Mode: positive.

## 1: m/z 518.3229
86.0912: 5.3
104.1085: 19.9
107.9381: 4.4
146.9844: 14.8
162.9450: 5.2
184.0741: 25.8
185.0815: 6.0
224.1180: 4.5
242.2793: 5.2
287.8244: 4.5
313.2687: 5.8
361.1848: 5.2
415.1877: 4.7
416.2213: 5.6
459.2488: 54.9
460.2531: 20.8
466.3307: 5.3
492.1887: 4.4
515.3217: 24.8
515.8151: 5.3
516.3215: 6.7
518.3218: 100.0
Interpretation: Probably LPC 16:0, C24H50NO7P, as [M+Na]+. Eluted at 6.1 min.
Fragment ions: 518.3218 precursor; 466.3307 C23H49NO6P+ loss of CHNaO; 459.2488 C21H41NaO7P+ loss of C3H9N; 185.0815 C9H13O4+; 146.9844 C4H4O4P+

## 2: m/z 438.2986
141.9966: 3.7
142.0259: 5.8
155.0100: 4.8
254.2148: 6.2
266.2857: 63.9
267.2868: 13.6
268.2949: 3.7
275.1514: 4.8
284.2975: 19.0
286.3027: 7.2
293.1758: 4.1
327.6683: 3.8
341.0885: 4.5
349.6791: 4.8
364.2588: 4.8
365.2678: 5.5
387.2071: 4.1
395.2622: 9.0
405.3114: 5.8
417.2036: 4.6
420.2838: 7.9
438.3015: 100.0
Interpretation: Tentatively the lipid LPE O-16:1 (C21H44NO6P, [M+H]+). Eluted at 6.1 min.
Fragment ions: 438.3015 precursor; 364.2588 C18H39NO4P+ loss of C3H6O2; 266.2857 C18H36N+ loss of C3H9O6P; 155.0100 C3H8O5P+; 142.0259 C2H9NO4P+

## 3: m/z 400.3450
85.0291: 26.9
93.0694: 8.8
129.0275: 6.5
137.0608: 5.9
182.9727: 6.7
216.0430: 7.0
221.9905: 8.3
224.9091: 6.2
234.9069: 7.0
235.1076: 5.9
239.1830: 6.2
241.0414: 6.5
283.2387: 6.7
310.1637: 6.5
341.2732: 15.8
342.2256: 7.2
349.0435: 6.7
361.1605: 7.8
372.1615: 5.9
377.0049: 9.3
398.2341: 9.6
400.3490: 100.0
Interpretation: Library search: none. No confident formula. Mass differences fit C3H9N to 341.2732. Small ions: 85.0291 C4H5O2+. Eluted at 6.2 min.

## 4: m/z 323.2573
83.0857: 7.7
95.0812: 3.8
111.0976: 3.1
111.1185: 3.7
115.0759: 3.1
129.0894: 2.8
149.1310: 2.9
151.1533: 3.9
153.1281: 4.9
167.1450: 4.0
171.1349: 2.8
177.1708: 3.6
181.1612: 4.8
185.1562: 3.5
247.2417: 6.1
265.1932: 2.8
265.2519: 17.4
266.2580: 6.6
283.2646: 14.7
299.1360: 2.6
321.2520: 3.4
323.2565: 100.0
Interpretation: Tentative composition C20H35O3+. Eluted at 6.3 min.

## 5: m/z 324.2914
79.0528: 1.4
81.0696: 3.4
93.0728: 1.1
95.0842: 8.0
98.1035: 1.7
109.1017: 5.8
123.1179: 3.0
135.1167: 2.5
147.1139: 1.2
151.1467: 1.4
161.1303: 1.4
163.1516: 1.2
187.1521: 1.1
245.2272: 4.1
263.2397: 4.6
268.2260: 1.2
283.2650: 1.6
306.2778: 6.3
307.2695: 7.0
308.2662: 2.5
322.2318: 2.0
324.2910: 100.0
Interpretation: Ion formula C20H38NO2+; adduct and structure open. A better scan would help confirm this. Eluted at 6.4 min.

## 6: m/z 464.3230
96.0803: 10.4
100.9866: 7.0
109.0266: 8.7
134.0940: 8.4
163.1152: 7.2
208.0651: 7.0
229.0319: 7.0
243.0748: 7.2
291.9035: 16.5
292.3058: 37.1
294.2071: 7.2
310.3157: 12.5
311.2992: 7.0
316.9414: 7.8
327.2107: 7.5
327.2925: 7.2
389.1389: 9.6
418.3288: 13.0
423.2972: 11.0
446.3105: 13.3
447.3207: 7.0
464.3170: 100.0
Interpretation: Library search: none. No confident formula. Mass differences fit H2O to 446.3105. Eluted at 6.4 min.

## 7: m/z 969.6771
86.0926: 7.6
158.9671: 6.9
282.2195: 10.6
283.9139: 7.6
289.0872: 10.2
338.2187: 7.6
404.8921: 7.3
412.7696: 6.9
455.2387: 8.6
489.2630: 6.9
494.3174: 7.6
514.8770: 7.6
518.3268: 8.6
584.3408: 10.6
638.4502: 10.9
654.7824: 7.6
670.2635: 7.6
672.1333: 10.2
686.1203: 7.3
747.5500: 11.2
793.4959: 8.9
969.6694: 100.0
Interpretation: Tentative composition C48H98NaO17+. Another ion of the same compound would help confirm this. Eluted at 6.4 min.

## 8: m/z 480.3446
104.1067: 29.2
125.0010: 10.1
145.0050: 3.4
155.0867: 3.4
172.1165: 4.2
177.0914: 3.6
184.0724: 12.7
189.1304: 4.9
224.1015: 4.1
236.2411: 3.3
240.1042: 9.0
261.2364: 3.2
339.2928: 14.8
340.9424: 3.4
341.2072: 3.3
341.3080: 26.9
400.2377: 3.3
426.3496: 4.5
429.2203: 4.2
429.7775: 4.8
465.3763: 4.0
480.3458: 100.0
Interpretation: C24H51NO6P+; most likely C24H50NO6P as [M+H]+. No structure assigned. Likely class: Glycerophospholipids. Eluted at 6.5 min.
Fragment ions: 480.3458 precursor; 341.3080 C21H41O3+ loss of C3H10NO3P; 341.2072 C15H34O6P+ loss of C9H17N; 184.0724 C5H15NO4P+; 177.0914 C11H13O2+; 155.0867 C12H11+; 145.0050 C5H6O3P+; 125.0010 C2H6O4P+; 104.1067 C5H14NO+

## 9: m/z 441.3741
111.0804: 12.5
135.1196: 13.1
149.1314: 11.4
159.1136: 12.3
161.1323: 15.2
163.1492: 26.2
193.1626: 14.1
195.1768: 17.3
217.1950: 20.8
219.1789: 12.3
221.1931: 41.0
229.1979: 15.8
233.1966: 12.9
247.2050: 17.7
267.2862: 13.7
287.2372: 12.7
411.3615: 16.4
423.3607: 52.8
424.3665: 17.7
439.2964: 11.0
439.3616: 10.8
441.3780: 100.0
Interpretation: Possibly a dimer of the ion at 221.1931. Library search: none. No confident formula. Mass differences fit CH2O to 411.3615. Small ions: 163.1492 C12H19+, 161.1323 C12H17+. Eluted at 6.5 min.

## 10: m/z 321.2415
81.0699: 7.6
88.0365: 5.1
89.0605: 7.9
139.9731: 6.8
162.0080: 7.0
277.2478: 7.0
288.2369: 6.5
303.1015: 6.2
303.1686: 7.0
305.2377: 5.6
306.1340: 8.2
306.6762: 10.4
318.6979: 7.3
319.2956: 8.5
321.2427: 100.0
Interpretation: Tentative composition C18H34NaO3+. A better scan would help confirm this. Eluted at 6.5 min.

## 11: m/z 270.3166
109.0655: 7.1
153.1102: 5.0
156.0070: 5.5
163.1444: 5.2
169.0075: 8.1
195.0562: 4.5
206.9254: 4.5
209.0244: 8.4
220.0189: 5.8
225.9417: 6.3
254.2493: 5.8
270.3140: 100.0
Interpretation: Tentative composition C18H40N+. Eluted at 6.5 min.

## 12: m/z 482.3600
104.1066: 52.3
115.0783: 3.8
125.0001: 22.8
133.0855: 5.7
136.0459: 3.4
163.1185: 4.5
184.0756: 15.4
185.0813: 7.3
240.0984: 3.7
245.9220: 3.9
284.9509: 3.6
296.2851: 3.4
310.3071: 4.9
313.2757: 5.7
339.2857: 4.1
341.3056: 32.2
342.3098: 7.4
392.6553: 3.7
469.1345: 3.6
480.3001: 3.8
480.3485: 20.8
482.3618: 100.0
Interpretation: Probably LPC O-16:0, C24H52NO6P, as [M+H]+. A better scan would help confirm this. Eluted at 6.5 min.
Fragment ions: 482.3618 precursor; 341.3056 C21H41O3+ loss of C3H12NO3P; 313.2757 C19H37O3+ loss of C5H16NO3P; 240.0984 C8H19NO5P+; 125.0001 C2H6O4P+; 104.1066 C5H14NO+

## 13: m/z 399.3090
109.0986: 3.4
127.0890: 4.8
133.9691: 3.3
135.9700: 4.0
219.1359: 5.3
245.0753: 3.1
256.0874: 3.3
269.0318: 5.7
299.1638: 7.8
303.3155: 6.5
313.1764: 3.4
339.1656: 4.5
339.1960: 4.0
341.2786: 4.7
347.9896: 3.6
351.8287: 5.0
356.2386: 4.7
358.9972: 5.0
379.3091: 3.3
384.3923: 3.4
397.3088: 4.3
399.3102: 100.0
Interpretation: Ion formula C21H44NaO5+; adduct and structure open. Another ion of the same compound would help confirm this. Eluted at 6.6 min.

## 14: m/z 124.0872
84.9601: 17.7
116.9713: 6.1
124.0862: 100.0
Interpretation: Tentative composition C6H10N3+. A better scan would help confirm this. Eluted at 6.6 min.

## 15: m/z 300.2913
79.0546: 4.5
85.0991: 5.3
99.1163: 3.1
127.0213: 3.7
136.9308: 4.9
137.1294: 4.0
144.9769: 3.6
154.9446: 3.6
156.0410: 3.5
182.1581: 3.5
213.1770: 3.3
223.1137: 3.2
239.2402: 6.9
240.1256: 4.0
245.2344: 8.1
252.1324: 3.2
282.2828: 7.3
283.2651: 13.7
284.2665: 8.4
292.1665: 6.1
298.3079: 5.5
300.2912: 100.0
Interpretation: Ion formula C18H38NO2+; adduct and structure open. Eluted at 6.6 min.

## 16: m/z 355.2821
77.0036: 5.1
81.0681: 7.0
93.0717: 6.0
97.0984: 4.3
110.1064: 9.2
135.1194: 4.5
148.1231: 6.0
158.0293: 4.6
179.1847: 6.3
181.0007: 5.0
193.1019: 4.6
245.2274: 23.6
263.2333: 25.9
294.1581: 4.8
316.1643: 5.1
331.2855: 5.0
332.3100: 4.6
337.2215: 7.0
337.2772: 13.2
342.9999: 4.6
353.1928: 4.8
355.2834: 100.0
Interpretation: Tentative composition C21H39O4+. Eluted at 6.6 min.

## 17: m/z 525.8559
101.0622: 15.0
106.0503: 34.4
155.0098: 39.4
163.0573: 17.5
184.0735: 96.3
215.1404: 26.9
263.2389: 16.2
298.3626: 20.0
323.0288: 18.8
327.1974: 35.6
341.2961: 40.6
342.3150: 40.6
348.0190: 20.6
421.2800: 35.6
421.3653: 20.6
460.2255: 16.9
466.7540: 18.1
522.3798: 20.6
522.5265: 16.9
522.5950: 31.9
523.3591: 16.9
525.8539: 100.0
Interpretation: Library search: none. No confident formula. Small ions: 106.0503 C3H8NO3+. Eluted at 6.6 min.

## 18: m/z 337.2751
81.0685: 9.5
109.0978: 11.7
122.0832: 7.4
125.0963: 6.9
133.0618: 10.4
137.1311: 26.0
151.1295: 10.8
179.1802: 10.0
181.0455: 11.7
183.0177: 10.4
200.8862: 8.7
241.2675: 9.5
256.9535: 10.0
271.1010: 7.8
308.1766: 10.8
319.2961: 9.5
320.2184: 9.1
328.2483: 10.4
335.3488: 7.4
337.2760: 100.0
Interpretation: Tentative composition C21H37O3+. Eluted at 6.7 min.

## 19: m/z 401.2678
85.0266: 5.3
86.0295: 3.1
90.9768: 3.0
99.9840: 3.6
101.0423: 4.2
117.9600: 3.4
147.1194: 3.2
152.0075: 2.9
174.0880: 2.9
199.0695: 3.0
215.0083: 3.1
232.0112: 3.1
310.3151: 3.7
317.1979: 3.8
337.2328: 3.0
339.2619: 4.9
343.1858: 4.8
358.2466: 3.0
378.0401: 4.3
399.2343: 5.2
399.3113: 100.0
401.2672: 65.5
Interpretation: Ion formula C23H38NaO4+; adduct and structure open. Another ion of the same compound would help confirm this. Eluted at 6.7 min.

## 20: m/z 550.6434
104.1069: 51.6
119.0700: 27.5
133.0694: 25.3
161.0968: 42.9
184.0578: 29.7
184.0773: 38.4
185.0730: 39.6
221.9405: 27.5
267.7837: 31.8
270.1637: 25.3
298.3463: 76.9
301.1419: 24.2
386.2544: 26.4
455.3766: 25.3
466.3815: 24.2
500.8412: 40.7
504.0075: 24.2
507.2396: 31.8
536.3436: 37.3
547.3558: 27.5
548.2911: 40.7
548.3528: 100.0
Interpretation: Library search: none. No confident formula. Small ions: 119.0700 C5H11O3+, 104.1069 C5H14NO+. Eluted at 6.7 min.

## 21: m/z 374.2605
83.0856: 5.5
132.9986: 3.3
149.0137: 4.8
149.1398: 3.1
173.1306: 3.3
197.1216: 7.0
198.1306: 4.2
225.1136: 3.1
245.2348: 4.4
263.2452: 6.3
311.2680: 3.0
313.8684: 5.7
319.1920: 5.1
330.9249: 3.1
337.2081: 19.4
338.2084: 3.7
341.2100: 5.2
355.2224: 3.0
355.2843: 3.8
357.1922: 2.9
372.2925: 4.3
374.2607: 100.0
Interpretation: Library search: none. No confident formula. Small ions: 149.1398 C5H17N4O+, 83.0856 C6H11+. Eluted at 6.7 min.

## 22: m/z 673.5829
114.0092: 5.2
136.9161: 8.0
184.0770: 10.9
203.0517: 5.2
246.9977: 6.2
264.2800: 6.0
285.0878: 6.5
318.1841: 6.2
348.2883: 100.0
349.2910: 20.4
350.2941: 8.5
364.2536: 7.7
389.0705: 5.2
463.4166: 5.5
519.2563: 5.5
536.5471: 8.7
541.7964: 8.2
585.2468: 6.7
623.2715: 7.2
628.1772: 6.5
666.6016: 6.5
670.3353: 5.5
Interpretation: Tentative composition C40H78N2NaO4+. A better scan would help confirm this. Eluted at 6.8 min.
Fragment ions: 463.4166 C30H55O3+

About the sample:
Organism or sample type: Homo sapiens
Mass spectrometer: impact
Preparation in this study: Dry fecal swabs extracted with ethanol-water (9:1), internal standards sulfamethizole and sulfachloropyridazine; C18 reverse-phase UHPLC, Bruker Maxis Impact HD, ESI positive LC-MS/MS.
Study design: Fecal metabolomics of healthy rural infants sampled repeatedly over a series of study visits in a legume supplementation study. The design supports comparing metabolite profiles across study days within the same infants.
Clinical group: healthy
Material: feces
Method: C18 reverse phase, ESI positive, Maxis Impact HD
Time: day 24
Extract: ethanol-water (9:1)
Study: Malawi Legume Study
Keywords: Stool, metabolomics
